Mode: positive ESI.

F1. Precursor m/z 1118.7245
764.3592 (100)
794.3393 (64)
[M+NH4]+ of C60H92N8O11; a weak lead is Aureobasidin A, CCC(C)C1NC(=O)C2CCCN2C(=O)C(Cc2ccccc2)N(C)C(=O)C(Cc2ccccc2)NC(=O)C(C(C)C)N(C)C(=O)C(C(C)CC)OC(=O)C(C(C)(C)O)N(C)C(=O)C(CC(C)C)NC(=O)C(C(C)C)N(C)C1=O or something close to it. Another ion of the same compound would help confirm this. Confidence 0.52. RT 452 s. CE 35.

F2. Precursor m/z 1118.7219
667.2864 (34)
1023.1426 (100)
Tentative composition C60H96N9O11+. Another ion of the same compound would help confirm this. Much of the strong signal is not assigned to this ion. RT 768 s. CE 35.

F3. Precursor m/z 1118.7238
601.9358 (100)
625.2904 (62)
Tentative composition C60H96N9O11+. Another ion of the same compound would help confirm this. Much of the strong signal is not assigned to this ion. RT 643 s. CE 35.

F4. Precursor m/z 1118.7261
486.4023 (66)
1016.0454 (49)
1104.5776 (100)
Tentative composition C60H96N9O11+. Another ion of the same compound would help confirm this. Much of the strong signal is not assigned to this ion. RT 722 s. CE 35.

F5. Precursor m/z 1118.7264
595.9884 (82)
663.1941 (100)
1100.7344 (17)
Tentative composition C60H96N9O11+. Another ion of the same compound would help confirm this. Much of the strong signal is not assigned to this ion. RT 428 s. CE 35.

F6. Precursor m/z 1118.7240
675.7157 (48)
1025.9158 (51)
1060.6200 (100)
Tentative composition C60H96N9O11+. Another ion of the same compound would help confirm this. Much of the strong signal is not assigned to this ion. RT 676 s. CE 35.

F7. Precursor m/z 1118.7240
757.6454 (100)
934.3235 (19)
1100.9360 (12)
Tentative composition C60H96N9O11+. Another ion of the same compound would help confirm this. Confidence 0.83. RT 814 s. CE 35.

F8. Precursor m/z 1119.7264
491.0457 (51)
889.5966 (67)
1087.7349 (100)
Tentative composition C60H96N9O11+. The selected precursor is its M+1 isotope peak. Confidence 0.80. RT 863 s. CE 35.

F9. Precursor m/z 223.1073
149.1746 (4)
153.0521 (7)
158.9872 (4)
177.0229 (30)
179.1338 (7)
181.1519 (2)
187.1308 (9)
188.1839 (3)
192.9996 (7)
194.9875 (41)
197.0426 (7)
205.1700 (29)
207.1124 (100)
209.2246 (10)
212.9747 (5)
Tentative composition C11H15N2O3+. Another ion of the same compound would help confirm this. Much of the strong signal is not assigned to this ion. RT 733 s. CE 35.

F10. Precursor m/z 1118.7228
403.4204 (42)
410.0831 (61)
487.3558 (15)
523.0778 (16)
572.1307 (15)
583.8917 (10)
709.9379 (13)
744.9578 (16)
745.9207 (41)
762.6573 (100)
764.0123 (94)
[M+NH4]+ of C60H92N8O11; a weak lead is Aureobasidin A, CCC(C)C1NC(=O)C2CCCN2C(=O)C(Cc2ccccc2)N(C)C(=O)C(Cc2ccccc2)NC(=O)C(C(C)C)N(C)C(=O)C(C(C)CC)OC(=O)C(C(C)(C)O)N(C)C(=O)C(CC(C)C)NC(=O)C(C(C)C)N(C)C1=O or something close to it. Another ion of the same compound would help confirm this. Confidence 0.50. RT 992 s. CE 35.

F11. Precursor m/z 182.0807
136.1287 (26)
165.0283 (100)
The ion is C9H12NO3+. A better scan would help confirm this. Much of the strong signal is not assigned to this ion. RT 701 s. CE 35.

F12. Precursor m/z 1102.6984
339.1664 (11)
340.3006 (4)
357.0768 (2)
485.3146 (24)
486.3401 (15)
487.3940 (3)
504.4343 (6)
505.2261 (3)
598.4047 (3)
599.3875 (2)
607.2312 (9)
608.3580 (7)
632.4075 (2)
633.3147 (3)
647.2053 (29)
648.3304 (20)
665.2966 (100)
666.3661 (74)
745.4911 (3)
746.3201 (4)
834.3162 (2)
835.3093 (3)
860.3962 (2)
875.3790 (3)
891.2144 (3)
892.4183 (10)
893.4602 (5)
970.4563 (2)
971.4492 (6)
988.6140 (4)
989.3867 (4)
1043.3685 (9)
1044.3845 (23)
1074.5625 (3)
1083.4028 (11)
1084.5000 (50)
[M+H]+ of C60H92N8O11; a weak lead is Aureobasidin A, CCC(C)C1NC(=O)C2CCCN2C(=O)C(Cc2ccccc2)N(C)C(=O)C(Cc2ccccc2)NC(=O)C(C(C)C)N(C)C(=O)C(C(C)CC)OC(=O)C(C(C)(C)O)N(C)C(=O)C(CC(C)C)NC(=O)C(C(C)C)N(C)C1=O or something close to it. The selected precursor is its M+1 isotope peak. Confidence 0.52. RT 465 s. CE 35.

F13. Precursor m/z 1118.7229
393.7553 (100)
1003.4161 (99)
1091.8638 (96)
Tentative composition C60H96N9O11+. Another ion of the same compound would help confirm this. Much of the strong signal is not assigned to this ion. RT 902 s. CE 35.

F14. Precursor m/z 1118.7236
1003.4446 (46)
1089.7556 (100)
Tentative composition C60H96N9O11+. A better scan would help confirm this. Much of the strong signal is not assigned to this ion. RT 861 s. CE 35.

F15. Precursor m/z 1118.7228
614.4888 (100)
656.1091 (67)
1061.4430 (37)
Tentative composition C60H96N9O11+. Another ion of the same compound would help confirm this. Much of the strong signal is not assigned to this ion. RT 946 s. CE 35.

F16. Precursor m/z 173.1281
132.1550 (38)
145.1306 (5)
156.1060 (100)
The ion is C8H17N2O2+. A better scan would help confirm this. Much of the strong signal is not assigned to this ion. RT 743 s. CE 35.

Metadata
Source given for the study: Brassica oleracea var. capitata
Acquired on: LTQ-FT (Thermo Fisher Scientific)
This injection: cultivar: Kanroku; tissue: leaf; organism: Brassica oleracea var. capitata
Project: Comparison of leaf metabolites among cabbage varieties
